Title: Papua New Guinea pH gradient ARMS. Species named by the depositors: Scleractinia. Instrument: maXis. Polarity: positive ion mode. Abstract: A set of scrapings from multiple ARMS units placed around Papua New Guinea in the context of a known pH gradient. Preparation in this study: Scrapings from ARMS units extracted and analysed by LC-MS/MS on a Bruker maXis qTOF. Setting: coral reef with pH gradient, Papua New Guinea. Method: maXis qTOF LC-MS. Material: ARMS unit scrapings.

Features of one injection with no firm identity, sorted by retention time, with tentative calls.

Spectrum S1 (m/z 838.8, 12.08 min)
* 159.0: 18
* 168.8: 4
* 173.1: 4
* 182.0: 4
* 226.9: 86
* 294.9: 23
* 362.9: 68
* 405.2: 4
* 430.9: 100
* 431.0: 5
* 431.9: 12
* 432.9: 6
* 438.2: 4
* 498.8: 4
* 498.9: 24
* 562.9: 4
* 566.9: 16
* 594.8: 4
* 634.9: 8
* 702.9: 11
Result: Reads as salt cluster ion (C9H8O17F12P2Na7+). (p = 0.76)

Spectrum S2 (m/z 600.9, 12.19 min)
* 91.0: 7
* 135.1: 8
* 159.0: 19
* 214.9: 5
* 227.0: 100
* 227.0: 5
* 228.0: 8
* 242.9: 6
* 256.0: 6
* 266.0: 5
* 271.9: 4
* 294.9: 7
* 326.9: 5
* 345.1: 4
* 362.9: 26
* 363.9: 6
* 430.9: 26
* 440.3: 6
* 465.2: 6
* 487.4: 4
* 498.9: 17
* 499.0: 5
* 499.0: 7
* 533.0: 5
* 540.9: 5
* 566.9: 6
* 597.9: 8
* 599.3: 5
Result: Reads as inorganic or metal-containing ion. This scan alone may not settle the call. (p = 0.78)

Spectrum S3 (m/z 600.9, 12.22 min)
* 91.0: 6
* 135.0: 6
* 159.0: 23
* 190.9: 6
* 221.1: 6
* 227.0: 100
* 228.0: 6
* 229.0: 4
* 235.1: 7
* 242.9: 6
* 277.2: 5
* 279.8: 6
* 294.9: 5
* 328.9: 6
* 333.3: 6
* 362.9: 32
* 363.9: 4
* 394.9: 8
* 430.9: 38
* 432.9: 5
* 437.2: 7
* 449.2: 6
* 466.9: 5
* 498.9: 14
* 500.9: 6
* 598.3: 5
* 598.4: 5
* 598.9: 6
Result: Reads as inorganic or metal-containing ion. (p = 0.80)

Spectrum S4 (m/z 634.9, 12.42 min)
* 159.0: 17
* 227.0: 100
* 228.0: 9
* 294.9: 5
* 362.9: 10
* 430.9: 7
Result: Reads as inorganic or metal-containing ion. (p = 0.80)

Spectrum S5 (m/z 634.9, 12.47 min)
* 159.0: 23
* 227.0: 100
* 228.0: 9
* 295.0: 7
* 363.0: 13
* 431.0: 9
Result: Reads as inorganic or metal-containing ion. (p = 0.80)

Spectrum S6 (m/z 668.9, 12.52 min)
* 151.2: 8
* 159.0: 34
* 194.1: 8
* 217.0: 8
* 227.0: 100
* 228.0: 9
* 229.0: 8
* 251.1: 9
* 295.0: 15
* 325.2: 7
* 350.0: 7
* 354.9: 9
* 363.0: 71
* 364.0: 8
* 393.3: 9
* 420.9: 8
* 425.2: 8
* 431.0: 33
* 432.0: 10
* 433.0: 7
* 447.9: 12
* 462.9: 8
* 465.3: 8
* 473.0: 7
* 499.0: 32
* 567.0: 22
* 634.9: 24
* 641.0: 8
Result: Reads as inorganic or metal-containing ion. This scan alone may not settle the call. (p = 0.78)

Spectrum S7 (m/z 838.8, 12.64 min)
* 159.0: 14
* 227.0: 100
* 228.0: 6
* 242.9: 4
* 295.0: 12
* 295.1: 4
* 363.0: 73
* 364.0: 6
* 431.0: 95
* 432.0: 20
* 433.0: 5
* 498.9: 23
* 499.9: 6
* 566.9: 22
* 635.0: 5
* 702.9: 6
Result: Reads as salt cluster ion (C12H12O24Na13+). This scan alone may not settle the call. (p = 0.70)

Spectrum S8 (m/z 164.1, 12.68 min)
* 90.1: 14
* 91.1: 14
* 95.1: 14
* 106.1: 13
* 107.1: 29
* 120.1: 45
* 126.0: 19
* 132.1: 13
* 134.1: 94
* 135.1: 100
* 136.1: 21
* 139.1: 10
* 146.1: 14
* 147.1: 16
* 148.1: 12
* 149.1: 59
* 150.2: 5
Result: Ion formula probably C11H18N+. This scan alone may not settle the call.

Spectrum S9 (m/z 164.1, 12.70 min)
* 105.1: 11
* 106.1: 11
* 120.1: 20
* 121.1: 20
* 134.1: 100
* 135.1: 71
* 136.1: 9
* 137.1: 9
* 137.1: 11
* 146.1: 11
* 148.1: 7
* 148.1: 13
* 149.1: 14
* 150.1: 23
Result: Ion formula probably C11H18N+. This scan alone may not settle the call.

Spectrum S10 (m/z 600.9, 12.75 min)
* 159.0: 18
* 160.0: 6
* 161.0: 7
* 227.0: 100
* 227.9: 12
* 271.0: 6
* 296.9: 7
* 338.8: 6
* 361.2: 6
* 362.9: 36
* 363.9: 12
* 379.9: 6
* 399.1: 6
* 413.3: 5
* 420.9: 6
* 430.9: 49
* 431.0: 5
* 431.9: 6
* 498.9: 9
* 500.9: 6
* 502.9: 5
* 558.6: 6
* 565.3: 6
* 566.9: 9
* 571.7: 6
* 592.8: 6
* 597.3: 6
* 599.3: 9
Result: Reads as inorganic or metal-containing ion. (p = 0.80)

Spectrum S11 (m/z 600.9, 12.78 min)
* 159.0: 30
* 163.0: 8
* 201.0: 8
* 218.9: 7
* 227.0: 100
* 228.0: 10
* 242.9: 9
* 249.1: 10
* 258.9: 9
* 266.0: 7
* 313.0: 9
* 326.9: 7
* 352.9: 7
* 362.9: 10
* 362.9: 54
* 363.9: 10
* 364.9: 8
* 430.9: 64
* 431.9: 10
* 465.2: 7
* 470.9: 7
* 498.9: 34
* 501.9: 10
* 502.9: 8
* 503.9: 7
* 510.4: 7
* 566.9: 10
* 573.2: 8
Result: Reads as inorganic or metal-containing ion. (p = 0.80)

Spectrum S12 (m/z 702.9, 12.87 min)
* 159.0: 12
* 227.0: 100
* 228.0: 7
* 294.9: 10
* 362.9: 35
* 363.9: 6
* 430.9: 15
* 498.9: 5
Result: Reads as salt cluster ion (C7H14O21P2Na9+). This scan alone may not settle the call. (p = 0.69)

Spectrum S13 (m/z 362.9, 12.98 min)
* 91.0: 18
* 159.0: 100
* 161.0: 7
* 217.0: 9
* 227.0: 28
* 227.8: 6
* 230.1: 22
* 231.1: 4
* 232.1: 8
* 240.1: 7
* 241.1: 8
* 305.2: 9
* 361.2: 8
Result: Reads as inorganic or metal-containing ion. (p = 0.80)

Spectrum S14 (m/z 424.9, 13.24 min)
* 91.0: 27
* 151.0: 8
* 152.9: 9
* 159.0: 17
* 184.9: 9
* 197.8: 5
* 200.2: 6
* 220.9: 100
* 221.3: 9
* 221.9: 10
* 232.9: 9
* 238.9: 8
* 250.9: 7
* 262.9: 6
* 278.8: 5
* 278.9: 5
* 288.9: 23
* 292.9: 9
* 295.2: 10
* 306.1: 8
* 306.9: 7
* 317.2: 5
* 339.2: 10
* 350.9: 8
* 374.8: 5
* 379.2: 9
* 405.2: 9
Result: Reads as inorganic or metal-containing ion. This scan alone may not settle the call. (p = 0.65)
